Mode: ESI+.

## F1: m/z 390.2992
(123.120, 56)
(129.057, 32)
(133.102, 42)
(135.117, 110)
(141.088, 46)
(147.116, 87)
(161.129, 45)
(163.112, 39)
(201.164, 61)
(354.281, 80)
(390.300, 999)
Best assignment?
Best ion formula, uncertain: C24H40NO3+. Retention time: 439 s.
Structure candidates for C24H39NO3 [M+H]+, most likely first: CC(CCC(=O)O)C1CCC2C3CCC4CC(=NO)CCC4(C)C3CCC12C: 0.30; CC(CCC(=O)NO)C1CCC2C3CC=C4CC(O)CCC4(C)C3CCC12C: 0.11; CC1CC2NC(=O)CCC2(C)C2CCC3(C)C(C(C)CCC(=O)O)CCC3C12: 0.08; CC(CCC(=O)O)C1CCC2C3CCC4N(C)C(=O)CCC4(C)C3CCC12C: 0.08; none of these: 0.43
Peak assignments: 390.300 = C24H40NO3+ (precursor); 354.281 = C24H36NO+ loss of 2 H2O; 201.164 = C15H21+ loss of C9H19NO3; 163.112 = C11H15O+; 147.116 = C11H15+; 135.117 = C10H15+; 133.102 = C10H13+; 129.057 = C9H7N+•

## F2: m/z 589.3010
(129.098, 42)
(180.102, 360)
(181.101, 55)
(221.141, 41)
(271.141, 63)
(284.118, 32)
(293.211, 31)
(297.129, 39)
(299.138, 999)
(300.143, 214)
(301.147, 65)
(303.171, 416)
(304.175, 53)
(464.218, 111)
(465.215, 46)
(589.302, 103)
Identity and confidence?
[M+H]+ of C33H40N4O6; a weak lead is C=CC1=C(C)C(Cc2[nH]c(Cc3[nH]c(C=C4NC(=O)C(C)=C4CC)c(C)c3CCC(=O)O)c(CCC(=O)O)c2C)NC1=O or something close to it. Class: Tetrapyrroles and derivatives. Retention time: 441 s.
Peak assignments: 589.302 = C33H41N4O6+ (precursor); 464.218 = C26H30N3O5+ loss of C7H11NO; 303.171 = C17H23N2O3+; 299.138 = C17H19N2O3+; 181.101 = C14H13+; 180.102 = C10H14NO2+

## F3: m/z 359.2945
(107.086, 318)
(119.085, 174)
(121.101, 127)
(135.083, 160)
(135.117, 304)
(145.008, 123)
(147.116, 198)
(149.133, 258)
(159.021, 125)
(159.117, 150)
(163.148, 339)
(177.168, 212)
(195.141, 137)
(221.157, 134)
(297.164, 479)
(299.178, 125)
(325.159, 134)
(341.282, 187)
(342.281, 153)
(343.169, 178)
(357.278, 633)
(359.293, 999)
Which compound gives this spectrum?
Composition C24H39O2+; not identified further. Retention time: 455 s.

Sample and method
Sample origin: Homo sapiens
Instrument: maXis
Study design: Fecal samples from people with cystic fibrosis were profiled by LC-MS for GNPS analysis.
Clinical group: cystic fibrosis
Material: feces
Dataset: CF Fecal study
Keywords: cystic fibrosis, fecal
MassIVE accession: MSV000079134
